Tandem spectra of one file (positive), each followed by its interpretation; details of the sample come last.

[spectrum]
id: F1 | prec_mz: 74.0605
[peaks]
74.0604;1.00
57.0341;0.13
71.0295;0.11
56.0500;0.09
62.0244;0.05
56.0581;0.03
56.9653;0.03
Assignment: C3H8NO+; most likely C3H7NO as [M+H]+. No structure assigned. Estimated probability 0.75. The spectrum may be mixed. tR 58 s. CE 40.
Peak formulas, by exact mass: 74.0604 = C3H8NO+ precursor; 57.0341 = C3H5O+ (NH3 lost); 56.0500 = C3H6N+ (H2O lost)
Ranked candidates for C3H7NO [M+H]+: Propanamide, CCC(N)=O (32%); Aminoacetone, CC(=O)CN (12%); N-Methylacetamide, CNC(C)=O (9%); Acetone oxime, CC(C)=NO (6%); 3-Aminopropanal, NCCC=O (4%); other (37%)

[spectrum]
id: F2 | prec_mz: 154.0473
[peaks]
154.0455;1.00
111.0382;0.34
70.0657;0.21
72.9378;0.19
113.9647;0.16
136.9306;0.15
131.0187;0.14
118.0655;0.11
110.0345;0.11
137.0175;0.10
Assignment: By mass alone: 110.0345 C4H4N3O+, 70.0657 C4H8N+. The spectrum may be mixed. tR 62 s. CE 40.

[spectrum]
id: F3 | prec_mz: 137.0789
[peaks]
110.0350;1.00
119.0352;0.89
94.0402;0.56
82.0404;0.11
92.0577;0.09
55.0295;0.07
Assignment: Ion formula C8H10NO+; adduct and structure open. What was isolated is the M+1 isotope of that ion. The spectrum may be mixed. tR 59 s. CE 40.

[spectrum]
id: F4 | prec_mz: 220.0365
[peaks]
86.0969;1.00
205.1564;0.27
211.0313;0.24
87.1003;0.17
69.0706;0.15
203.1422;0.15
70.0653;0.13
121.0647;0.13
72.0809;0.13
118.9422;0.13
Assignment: Ion formula C9H11KNO3+; adduct and structure open. This ion alone may not settle the call. Some main peaks are unassigned, so the spectrum may be mixed. tR 58 s. CE 40.

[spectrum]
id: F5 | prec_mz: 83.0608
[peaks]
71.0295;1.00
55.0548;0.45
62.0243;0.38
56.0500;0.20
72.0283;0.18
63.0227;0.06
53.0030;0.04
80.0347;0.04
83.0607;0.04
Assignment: By mass alone: 56.0500 C3H6N+, 55.0548 C4H7+. The spectrum may be mixed. tR 56 s. CE 40.

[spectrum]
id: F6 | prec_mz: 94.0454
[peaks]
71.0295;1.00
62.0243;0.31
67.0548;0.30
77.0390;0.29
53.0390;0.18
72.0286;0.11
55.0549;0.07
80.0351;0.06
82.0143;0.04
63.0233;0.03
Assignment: Unassigned. tR 60 s. CE 40.

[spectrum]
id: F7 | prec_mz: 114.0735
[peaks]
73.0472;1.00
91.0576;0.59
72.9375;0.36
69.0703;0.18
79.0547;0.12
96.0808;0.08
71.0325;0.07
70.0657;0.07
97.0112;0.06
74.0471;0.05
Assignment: Unassigned. tR 62 s. CE 40.

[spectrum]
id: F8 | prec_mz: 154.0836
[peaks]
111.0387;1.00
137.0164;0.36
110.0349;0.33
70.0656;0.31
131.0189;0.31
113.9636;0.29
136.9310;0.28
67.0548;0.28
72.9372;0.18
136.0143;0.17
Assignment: Ion formula C6H13NNaO2+; adduct and structure open. This ion alone may not settle the call. The spectrum may be mixed. tR 57 s. CE 40.

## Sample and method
Sample origin: Homo sapiens
Mass spectrometer: Thermo Q Exactive HF-X Orbitrap
This injection: material: gastric cancer cells; genotype: ESRP1 knockdown (shRNA); method: positive ion mode; strain: SNU-668 Erastin-resistant; sample source: siESRP1_2; chromatography: Reversed phase; ACQUITY UPLC HSS T3 (100 x 2.1 mm, 1.8 µm)
Study: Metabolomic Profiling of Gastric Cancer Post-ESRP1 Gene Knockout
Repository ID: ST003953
